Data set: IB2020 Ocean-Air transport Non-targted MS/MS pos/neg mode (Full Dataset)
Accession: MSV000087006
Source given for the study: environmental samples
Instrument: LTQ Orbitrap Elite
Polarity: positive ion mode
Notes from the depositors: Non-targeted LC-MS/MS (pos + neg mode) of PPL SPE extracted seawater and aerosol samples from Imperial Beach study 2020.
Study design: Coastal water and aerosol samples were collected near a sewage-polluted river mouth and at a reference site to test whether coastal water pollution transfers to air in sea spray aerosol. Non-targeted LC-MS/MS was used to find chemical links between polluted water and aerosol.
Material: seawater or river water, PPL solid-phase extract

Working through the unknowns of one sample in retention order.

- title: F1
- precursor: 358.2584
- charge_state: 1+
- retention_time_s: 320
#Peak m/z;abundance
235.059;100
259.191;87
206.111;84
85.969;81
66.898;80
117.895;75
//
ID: Ion formula probably C19H36NO5+. This scan alone may not settle the call.

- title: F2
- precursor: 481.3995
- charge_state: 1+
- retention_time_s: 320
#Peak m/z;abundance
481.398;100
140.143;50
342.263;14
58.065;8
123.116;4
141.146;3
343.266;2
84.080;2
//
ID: Ion C28H53N2O4+, likely [M+H]+ of C28H52N2O4; structure open. Likely class: Fatty Acyls.
Annotated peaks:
  58.065 C3H8N+
  123.116 C9H15+
  140.143 C9H18N+
  342.263 C19H36NO4+
  481.398 C28H53N2O4+ (precursor)
Structure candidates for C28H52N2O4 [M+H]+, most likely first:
  0.30 Bis(2,2,6,6-tetramethyl-4-piperidyl)sebacate, CC1(C)CC(OC(=O)CCCCCCCCC(=O)OC2CC(C)(C)NC(C)(C)C2)CC(C)(C)N1
  0.04 CCCCCCCC(C(=O)OC1CC(C)(C)NC(C)(C)C1)C(=O)OC1CC(C)(C)NC(C)(C)C1
  0.66 other

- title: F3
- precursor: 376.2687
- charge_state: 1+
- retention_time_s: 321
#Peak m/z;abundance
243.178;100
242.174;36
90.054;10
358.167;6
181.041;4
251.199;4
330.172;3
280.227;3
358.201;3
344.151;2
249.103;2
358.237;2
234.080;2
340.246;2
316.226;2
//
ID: Ion formula C19H38NO6+; adduct and structure open. This scan alone may not settle the call.

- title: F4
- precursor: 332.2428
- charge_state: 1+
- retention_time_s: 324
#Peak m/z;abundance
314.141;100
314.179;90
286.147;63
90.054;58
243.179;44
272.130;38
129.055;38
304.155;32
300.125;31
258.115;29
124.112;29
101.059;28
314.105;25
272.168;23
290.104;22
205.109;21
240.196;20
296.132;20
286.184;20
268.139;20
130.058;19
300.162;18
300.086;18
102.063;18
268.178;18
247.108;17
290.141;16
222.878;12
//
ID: Small ions: 129.055 C6H9O3+, 124.112 C8H14N+, 101.059 C5H9O2+, 90.054 C3H8NO2+.

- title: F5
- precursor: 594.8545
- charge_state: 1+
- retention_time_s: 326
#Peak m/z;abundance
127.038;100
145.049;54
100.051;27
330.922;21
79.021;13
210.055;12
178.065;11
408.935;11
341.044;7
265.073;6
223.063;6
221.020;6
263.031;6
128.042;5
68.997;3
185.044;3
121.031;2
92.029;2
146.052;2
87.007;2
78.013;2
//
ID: Small ions: 145.049 C6H9O4+, 127.038 C6H7O3+.

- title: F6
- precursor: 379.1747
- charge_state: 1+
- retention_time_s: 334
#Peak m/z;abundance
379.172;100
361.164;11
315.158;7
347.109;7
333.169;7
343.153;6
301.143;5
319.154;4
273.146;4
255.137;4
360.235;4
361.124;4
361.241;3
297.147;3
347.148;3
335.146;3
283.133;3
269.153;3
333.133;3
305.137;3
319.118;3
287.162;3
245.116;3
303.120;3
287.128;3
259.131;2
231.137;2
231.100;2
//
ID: Ion C20H27O7+, likely [M+H]+ of C20H26O7; structure open.
Annotated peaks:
  231.100 C14H15O3+
  231.137 C15H19O2+
  245.116 C15H17O3+
  255.137 C17H19O2+
  259.131 C16H19O3+
  269.153 C18H21O2+
  287.162 C18H23O3+ loss of C2H4O4
  297.147 C19H21O3+ loss of CH6O4
  305.137 C17H21O5+ loss of C3H6O2
  315.158 C19H23O4+ loss of CH2O2 + H2O
  333.133 C18H21O6+ loss of C2H6O
  333.169 C19H25O5+ loss of CH2O2
  335.146 C18H23O6+ loss of C2H4O
  343.153 C20H23O5+ loss of 2 H2O
  347.148 C19H23O6+ loss of CH4O
  379.172 C20H27O7+ (precursor)

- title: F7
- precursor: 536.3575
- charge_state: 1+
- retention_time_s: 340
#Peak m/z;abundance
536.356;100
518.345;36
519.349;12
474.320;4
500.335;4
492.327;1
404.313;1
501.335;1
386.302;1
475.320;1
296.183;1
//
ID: Ion formula probably C30H50NO7+.
Annotated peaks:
  474.320 C28H44NO5+ loss of C2H6O2
  500.335 C30H46NO5+ loss of 2 H2O
  518.345 C30H48NO6+ loss of H2O
  536.356 C30H50NO7+ (precursor)

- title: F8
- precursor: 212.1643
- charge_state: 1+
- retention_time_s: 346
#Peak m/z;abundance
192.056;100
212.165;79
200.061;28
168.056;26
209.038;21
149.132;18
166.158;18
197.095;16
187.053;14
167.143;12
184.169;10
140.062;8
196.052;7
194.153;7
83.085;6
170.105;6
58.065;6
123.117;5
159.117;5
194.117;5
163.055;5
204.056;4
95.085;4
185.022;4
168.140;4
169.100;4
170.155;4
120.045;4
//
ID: Ion formula probably C12H22NO2+.

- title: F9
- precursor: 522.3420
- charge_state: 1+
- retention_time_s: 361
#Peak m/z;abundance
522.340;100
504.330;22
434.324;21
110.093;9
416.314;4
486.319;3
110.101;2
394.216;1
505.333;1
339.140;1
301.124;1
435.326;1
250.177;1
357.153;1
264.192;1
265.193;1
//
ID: Ion formula probably C29H48NO7+.
Annotated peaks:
  416.314 C26H42NO3+
  434.324 C26H44NO4+ loss of C3H4O3
  486.319 C29H44NO5+ loss of 2 H2O
  504.330 C29H46NO6+ loss of H2O
  522.340 C29H48NO7+ (precursor)

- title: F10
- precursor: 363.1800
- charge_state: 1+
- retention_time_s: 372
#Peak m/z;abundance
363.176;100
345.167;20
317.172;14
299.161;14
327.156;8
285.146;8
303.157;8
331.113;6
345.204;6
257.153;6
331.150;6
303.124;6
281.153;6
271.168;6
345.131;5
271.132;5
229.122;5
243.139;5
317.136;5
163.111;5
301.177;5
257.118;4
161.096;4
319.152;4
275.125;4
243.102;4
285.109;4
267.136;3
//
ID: Neutral losses: H2O to 345.167, CH2O2 to 317.172, C2H4O2 to 303.157. Small ions: 163.111 C11H15O+.

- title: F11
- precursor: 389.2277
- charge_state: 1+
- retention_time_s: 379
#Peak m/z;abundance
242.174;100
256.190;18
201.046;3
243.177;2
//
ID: Tentatively CCCCCCCCCC(=O)NC(CO)C(=O)NC(CCC(=O)O)C(=O)O or a related isomer (C18H32N2O7, [M+H]+). Likely class: Carboxylic acids and derivatives.
Annotated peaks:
  242.174 C13H24NO3+
  256.190 C14H26NO3+

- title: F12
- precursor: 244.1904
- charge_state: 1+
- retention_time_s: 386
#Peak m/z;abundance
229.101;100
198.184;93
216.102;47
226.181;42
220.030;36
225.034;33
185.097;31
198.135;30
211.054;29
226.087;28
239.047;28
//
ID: Ion formula C13H26NO3+; adduct and structure open. This scan alone may not settle the call.

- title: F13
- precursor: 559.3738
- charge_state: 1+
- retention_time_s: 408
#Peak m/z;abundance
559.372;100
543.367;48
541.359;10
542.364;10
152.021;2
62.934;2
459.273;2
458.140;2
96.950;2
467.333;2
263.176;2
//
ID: Ion formula probably C32H51N2O6+. This scan alone may not settle the call.

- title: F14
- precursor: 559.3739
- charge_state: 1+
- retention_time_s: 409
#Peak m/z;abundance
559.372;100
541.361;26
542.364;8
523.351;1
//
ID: Ion formula probably C32H51N2O6+.
Annotated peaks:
  541.361 C32H49N2O5+ loss of H2O
  559.372 C32H51N2O6+ (precursor)
Structure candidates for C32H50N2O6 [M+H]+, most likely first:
  0.12 CC1CC(C)CC(C)C(O)C(C#N)=CC=CCC(C2CCCC2C(=O)N2CCOCC2)OC(=O)CC(O)C(C)C1
  0.04 CC1(C)CC(C(CC(=O)O)NC(=O)CON=C2C=C3CCC4C(CCC5(C)C4CCC5(C)O)C3(C)CC2)CCO1
  0.84 other

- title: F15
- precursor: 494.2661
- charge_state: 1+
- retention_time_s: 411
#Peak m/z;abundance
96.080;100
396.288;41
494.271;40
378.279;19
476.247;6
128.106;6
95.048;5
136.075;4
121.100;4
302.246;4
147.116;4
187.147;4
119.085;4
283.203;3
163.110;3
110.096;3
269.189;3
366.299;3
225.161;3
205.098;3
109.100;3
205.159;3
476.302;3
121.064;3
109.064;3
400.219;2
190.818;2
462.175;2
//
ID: Neutral losses: H3PO4 to 396.288. Small ions: 128.106 C7H14NO+, 96.080 C6H10N+, 95.048 C6H7O+.

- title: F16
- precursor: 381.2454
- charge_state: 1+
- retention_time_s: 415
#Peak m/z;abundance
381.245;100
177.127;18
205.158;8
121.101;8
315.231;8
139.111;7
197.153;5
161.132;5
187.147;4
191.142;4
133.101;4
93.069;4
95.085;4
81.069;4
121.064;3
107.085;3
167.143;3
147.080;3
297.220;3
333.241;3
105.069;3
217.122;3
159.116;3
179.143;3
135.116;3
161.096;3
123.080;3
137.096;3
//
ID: Neutral losses: CH4S to 333.241. Tentative formulas, best first: C22H37O3S+ (score 0.66, explains 100%). If C22H37O3S+: fragments: 333.241 C21H33O3+, 315.231 C21H31O2+, 297.220 C21H29O+, 217.122 C14H17O2+, 205.158 C14H21O+, 197.153 C12H21O2+, 191.142 C13H19O+, 187.147 C14H19+, 179.143 C12H19O+, 177.127 C12H17O+, 167.143 C11H19O+, 161.132 C12H17+, 161.096 C11H13O+, 159.116 C12H15+, 147.080 C10H11O+, 139.111 C9H15O+, 137.096 C9H13O+, 135.116 C10H15+, 133.101 C10H13+, 123.080 C8H11O+, 121.101 C9H13+, 121.064 C8H9O+, 107.085 C8H11+, 105.069 C8H9+, 95.085 C7H11+, 93.069 C7H9+, 81.069 C6H9+.

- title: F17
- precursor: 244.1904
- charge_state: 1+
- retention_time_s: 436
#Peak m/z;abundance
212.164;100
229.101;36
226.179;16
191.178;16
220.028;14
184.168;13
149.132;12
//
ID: Ion C13H26NO3+, likely [M+H]+ of C13H25NO3; structure open.
Annotated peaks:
  149.132 C11H17+ loss of C2H9NO3
  184.168 C11H22NO+ loss of C2H4O2
  212.164 C12H22NO2+ loss of CH4O
  226.179 C13H24NO2+ loss of H2O

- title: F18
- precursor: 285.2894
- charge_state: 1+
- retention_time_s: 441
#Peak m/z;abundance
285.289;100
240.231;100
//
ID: Tentatively N-[3-(Dimethylamino)propyl]dodecanamide, CCCCCCCCCCCC(=O)NCCCN(C)C or a related isomer (C17H36N2O, [M+H]+). This scan alone may not settle the call.
Annotated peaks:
  240.231 C15H30NO+ loss of C2H7N
  285.289 C17H37N2O+ (precursor)
Structure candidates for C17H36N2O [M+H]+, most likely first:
  0.47 N-[3-(Dimethylamino)propyl]dodecanamide, CCCCCCCCCCCC(=O)NCCCN(C)C
  0.10 N-[2-(dimethylamino)ethyl]tridecanamide, CCCCCCCCCCCCC(=O)NCCN(C)C
  0.43 other

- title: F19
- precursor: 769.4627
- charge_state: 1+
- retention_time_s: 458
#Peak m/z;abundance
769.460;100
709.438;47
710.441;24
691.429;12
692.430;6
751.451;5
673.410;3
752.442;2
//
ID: Neutral losses: H2O to 751.451, C2H4O2 to 709.438.
